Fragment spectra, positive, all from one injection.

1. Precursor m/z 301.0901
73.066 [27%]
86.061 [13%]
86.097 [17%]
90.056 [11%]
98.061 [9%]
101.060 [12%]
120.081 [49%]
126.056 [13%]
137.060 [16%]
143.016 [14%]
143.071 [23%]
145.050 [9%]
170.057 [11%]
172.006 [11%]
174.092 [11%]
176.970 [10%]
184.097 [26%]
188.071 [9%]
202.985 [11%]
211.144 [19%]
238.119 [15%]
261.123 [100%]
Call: Low-mass fragments fit 170.057 C6H8N3O3+, 126.056 C6H8NO2+, 120.081 C8H10N+, 101.060 C5H9O2+, 98.061 C5H8NO+, 90.056 C3H8NO2+, 86.097 C5H12N+, 86.061 C4H8NO+. Possible markers: 120.081 (phenylalanine immonium), 86.097 (leucine or isoleucine immonium). Formula: undetermined. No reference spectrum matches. It comes off at 198 s.

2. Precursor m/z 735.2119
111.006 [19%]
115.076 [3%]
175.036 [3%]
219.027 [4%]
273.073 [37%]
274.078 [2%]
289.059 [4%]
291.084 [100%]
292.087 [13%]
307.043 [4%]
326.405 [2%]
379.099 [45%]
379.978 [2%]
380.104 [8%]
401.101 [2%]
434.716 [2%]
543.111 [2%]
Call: Tentative formulas, best first: C33H44NaO13S2+, score 0.11. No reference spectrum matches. It comes off at 198 s.

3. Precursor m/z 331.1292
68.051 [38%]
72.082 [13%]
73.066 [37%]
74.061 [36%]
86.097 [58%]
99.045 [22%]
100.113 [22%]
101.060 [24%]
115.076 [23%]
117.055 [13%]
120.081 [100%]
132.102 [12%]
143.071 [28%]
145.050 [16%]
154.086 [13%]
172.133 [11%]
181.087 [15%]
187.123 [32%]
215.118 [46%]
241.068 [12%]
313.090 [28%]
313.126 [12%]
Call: Low-mass fragments fit 132.102 C6H14NO2+, 120.081 C8H10N+, 117.055 C5H9O3+, 115.076 C6H11O2+, 101.060 C5H9O2+, 100.113 C6H14N+, 99.045 C5H7O2+, 86.097 C5H12N+. Possible markers: 120.081 (phenylalanine immonium), 86.097 (leucine or isoleucine immonium). Tentative formulas, best first: C17H19N2O5+, score 0.11. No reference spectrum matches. It comes off at 199 s.

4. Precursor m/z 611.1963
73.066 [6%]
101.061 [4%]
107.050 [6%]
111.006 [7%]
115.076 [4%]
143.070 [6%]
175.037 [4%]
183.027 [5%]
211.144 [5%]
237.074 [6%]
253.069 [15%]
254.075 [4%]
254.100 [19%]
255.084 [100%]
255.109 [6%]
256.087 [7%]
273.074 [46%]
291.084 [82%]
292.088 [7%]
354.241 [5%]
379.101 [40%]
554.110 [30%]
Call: Low-mass fragments fit 107.050 C7H7O+, 73.066 C4H9O+. Formula: undetermined. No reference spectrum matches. It comes off at 199 s.

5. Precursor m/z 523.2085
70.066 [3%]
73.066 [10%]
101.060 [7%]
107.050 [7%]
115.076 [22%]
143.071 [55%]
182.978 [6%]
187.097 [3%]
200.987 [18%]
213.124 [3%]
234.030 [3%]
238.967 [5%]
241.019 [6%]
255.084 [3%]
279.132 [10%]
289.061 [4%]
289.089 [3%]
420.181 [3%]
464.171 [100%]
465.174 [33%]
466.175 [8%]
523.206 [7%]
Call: Low-mass fragments fit 115.076 C6H11O2+, 107.050 C7H7O+, 101.060 C5H9O2+. Formula: undetermined. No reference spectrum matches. It comes off at 199 s.

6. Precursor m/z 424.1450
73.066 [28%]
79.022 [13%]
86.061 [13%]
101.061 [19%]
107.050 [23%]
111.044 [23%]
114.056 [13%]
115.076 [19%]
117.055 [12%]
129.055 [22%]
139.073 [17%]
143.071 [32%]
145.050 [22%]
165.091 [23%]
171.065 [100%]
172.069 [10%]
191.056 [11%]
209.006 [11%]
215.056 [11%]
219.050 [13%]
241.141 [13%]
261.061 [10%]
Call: Best ion formula, uncertain: C16H26NO12+. Estimated probability 0.60. It comes off at 199 s.
Peaks: 73.066 = C4H9O+ | 101.061 = C5H9O2+ | 107.050 = C7H7O+ | 111.044 = C6H7O2+ | 115.076 = C6H11O2+ | 117.055 = C5H9O3+ | 129.055 = C6H9O3+ | 145.050 = C6H9O4+ | 165.091 = C10H13O2+ | 171.065 = C8H11O4+ | 191.056 = C7H11O6+ | 215.056 = C9H11O6+ | 219.050 = C8H11O7+ | 261.061 = C10H13O8+ (loss of C6H13NO4)

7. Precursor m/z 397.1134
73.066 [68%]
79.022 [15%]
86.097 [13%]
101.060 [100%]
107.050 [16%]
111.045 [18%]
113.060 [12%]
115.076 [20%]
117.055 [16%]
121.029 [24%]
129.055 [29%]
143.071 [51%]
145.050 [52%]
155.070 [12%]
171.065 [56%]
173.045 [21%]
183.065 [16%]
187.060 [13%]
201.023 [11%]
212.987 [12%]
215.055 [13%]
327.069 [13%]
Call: Low-mass fragments fit 129.055 C6H9O3+, 117.055 C5H9O3+, 115.076 C6H11O2+, 113.060 C6H9O2+, 111.045 C6H7O2+, 107.050 C7H7O+, 101.060 C5H9O2+, 86.097 C5H12N+. Formula: undetermined. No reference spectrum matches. It comes off at 200 s.

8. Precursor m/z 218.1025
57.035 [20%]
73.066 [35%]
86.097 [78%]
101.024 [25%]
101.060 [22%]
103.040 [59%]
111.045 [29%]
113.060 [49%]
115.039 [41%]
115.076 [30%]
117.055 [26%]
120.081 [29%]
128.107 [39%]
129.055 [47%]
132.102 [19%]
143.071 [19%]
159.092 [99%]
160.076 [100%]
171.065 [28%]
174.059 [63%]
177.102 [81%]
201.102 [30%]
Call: Best ion formula, uncertain: C9H16NO5+. Another ion of the same compound would help confirm this. Estimated probability 0.68. It comes off at 201 s.
Peaks: 57.035 = C3H5O+ (loss of C6H11NO4) | 73.066 = C4H9O+ (loss of C5H7NO4) | 101.024 = C4H5O3+ (loss of C5H11NO2) | 101.060 = C5H9O2+ (loss of C4H7NO3) | 103.040 = C4H7O3+ (loss of C5H9NO2) | 111.045 = C6H7O2+ (loss of C3H9NO3) | 113.060 = C6H9O2+ (loss of C3H7NO3) | 115.039 = C5H7O3+ (loss of C4H9NO2) | 115.076 = C6H11O2+ (loss of C3H5NO3) | 117.055 = C5H9O3+ (loss of C4H7NO2) | 129.055 = C6H9O3+ (loss of C3H7NO2) | 171.065 = C8H11O4+ (loss of CH5NO)

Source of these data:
Organism: Fusarium fujikuroi
Instrument: Q Exactive
Material: culture extract
Treatment: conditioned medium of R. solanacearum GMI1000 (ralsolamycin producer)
Medium: high-nitrogen ICI medium (60 mM NH4NO3)
Study: Fusarium
Keywords: Co-Culture 10% ICI 100% ICI
